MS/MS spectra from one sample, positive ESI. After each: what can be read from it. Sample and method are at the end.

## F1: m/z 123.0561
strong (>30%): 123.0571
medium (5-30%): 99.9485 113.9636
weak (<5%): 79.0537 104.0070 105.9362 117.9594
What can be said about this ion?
Tentative composition C6H7N2O+. This scan alone may not settle the call. It comes off at 845 s.

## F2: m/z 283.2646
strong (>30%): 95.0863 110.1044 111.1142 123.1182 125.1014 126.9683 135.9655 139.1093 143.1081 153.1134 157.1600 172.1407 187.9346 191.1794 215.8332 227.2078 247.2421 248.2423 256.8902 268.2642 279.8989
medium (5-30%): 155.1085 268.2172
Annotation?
Ion C18H35O2+, likely [M+H]+ of C18H34O2; structure open. Much of the strong signal is not assigned to this ion. It comes off at 657 s.

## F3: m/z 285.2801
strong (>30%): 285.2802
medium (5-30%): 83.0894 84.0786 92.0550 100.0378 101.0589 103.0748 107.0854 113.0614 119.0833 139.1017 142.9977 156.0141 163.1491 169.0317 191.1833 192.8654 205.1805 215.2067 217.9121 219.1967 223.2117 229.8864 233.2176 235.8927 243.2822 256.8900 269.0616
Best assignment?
Tentative composition C18H37O2+. This scan alone may not settle the call. It comes off at 689 s.

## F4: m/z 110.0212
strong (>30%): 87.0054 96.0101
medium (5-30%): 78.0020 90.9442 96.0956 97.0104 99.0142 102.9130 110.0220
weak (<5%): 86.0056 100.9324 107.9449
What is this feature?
Probably not a sample metabolite as such: magnesium adduct ion, MgC2H4N3O+. This scan alone may not settle the call. (p = 0.89). It comes off at 854 s.

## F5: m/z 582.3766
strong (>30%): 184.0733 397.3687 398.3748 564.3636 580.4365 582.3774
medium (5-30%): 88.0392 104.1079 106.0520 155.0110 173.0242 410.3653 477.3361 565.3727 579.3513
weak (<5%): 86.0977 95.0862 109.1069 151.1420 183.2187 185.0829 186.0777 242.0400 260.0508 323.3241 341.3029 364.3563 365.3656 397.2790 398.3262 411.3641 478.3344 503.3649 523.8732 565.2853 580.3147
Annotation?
A weak lead: LPS 22:0, C28H56NO9P, [M+H]+. (p = 0.61). It comes off at 658 s.
Peaks:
  88.0392 C3H6NO2+
  95.0862 C7H11+
  104.1079 C5H14NO+
  155.0110 C3H8O5P+
  184.0733 C5H15NO4P+
  397.3687 C25H49O3+
  398.3262 C23H44NO4+
  410.3653 C25H48NO3+
  477.3361 C25H50O6P+
  582.3774 precursor

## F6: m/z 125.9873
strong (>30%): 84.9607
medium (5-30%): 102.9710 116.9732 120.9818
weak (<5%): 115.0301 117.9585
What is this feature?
Likely inorganic or metal-containing ion. (p = 0.80). It comes off at 803 s.

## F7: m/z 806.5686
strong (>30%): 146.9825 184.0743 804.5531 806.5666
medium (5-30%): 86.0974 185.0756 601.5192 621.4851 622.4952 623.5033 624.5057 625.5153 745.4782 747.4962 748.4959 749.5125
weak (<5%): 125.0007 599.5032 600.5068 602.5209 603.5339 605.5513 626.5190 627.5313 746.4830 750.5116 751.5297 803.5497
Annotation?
Precursor loses C3H9N to 747.4962. Fragments with one fitting formula: 86.0974 C5H12N+. It comes off at 690 s.

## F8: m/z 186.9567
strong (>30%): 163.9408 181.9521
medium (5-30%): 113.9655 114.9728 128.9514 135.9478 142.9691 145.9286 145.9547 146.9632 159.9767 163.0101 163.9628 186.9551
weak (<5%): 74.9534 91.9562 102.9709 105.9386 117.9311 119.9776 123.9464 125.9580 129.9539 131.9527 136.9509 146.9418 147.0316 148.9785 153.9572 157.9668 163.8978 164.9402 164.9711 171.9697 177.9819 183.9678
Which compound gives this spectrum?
Likely inorganic or metal-containing ion. (p = 0.80). It comes off at 820 s.

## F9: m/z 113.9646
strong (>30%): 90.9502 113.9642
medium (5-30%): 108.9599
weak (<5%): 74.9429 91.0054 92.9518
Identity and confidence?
Probably not a sample metabolite as such: iron adduct ion, FeC2H4NO+. (p = 0.96). It comes off at 836 s.

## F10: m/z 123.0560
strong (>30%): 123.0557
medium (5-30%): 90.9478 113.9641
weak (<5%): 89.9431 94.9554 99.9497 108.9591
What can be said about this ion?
Likely inorganic or metal-containing ion. (p = 0.80). It comes off at 839 s.

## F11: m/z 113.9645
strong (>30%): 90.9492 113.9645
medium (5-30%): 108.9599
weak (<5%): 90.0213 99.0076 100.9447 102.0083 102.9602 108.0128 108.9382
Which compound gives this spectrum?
Probably not a sample metabolite as such: iron adduct ion, FeC2H4NO+. (p = 0.96). It comes off at 807 s.

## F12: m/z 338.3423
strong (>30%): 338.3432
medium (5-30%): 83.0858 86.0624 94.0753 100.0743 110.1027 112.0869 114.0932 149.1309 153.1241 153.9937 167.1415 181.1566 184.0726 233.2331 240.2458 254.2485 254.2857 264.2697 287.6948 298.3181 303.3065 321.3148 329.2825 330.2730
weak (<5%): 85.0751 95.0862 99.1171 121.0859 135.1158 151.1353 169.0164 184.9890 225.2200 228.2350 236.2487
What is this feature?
Precursor loses H2O + NH3 to 303.3065. Fragments with one fitting formula: 121.0859 C5H13O3+, 114.0932 C6H12NO+, 99.1171 C7H15+, 95.0862 C7H11+, 83.0858 C6H11+. It comes off at 707 s.

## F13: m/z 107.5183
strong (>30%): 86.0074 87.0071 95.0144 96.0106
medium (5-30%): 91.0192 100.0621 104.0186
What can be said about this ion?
Unassigned. It comes off at 810 s.

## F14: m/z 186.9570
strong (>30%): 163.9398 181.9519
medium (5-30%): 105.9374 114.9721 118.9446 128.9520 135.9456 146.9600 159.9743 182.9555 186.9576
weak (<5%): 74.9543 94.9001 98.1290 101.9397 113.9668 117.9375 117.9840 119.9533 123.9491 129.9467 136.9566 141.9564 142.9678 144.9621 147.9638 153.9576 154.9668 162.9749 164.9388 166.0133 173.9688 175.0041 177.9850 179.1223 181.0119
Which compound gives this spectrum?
Likely inorganic or metal-containing ion. (p = 0.80). It comes off at 822 s.

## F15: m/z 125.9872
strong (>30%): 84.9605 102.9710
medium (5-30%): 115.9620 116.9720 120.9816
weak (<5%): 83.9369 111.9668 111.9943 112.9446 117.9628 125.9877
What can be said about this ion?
Likely inorganic or metal-containing ion. (p = 0.80). It comes off at 802 s.

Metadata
Organism or sample type: Mus musculus
MS platform: maXis
This injection: treatment: saline, Streptococcus; material: colon
Dataset: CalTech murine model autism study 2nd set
